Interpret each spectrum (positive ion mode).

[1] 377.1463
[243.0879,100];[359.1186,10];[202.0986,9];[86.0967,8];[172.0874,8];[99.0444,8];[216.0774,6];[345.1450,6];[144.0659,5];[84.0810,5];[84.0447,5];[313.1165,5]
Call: By mass alone: 172.0874 C10H10N3+, 144.0659 C6H10NO3+, 99.0444 C5H7O2+, 86.0967 C5H12N+, 84.0810 C5H10N+, 84.0447 C4H6NO+. Tentative formulas, best first: C17H21N4O6+, score 0.38. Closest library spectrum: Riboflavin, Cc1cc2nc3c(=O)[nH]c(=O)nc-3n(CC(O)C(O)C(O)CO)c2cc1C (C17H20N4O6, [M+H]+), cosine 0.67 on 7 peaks; too weak to name it. Retention time: 3.7 min.

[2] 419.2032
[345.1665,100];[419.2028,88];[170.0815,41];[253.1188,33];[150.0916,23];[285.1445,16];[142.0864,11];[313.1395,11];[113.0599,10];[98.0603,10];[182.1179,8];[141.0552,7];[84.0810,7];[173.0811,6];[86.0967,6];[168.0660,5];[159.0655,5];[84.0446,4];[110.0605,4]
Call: Best ion formula, uncertain: C18H31N2O9+. Another ion of the same compound would help confirm this. Retention time: 3.7 min.
Annotated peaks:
- 84.0446 = C4H6NO+
- 84.0810 = C5H10N+
- 86.0967 = C5H12N+
- 98.0603 = C5H8NO+
- 110.0605 = C6H8NO+
- 113.0599 = C6H9O2+
- 141.0552 = C7H9O3+
- 142.0864 = C7H12NO2+
- 150.0916 = C9H12NO+
- 159.0655 = C7H11O4+
- 168.0660 = C8H10NO3+
- 170.0815 = C8H12NO3+
- 173.0811 = C8H13O4+
- 182.1179 = C10H16NO2+
- 253.1188 = C12H17N2O4+
- 285.1445 = C13H21N2O5+
- 313.1395 = C14H21N2O6+
- 345.1665 = C15H25N2O7+ (loss of C3H6O2)
- 419.2028 = precursor

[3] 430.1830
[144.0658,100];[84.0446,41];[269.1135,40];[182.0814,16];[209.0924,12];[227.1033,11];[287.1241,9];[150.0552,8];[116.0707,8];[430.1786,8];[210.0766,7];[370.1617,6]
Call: Best ion formula, uncertain: C18H28N3O9+. Retention time: 3.7 min.
Annotated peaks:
- 84.0446 = C4H6NO+
- 116.0707 = C5H10NO2+
- 144.0658 = C6H10NO3+
- 150.0552 = C8H8NO2+
- 182.0814 = C9H12NO3+
- 209.0924 = C10H13N2O3+
- 210.0766 = C10H12NO4+
- 227.1033 = C10H15N2O4+
- 269.1135 = C12H17N2O5+
- 287.1241 = C12H19N2O6+
- 370.1617 = C16H24N3O7+ (loss of C2H4O2)
- 430.1786 = precursor

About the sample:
Source given for the study: environmental samples
Acquired on: Q Exactive
Preparation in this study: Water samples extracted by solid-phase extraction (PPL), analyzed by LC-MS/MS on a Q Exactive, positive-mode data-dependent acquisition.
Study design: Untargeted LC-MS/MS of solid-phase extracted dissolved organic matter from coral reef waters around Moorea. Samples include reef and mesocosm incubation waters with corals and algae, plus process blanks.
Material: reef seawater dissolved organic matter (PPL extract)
Setting: coral reef, Moorea
Extract: solid-phase extraction (PPL)
Title: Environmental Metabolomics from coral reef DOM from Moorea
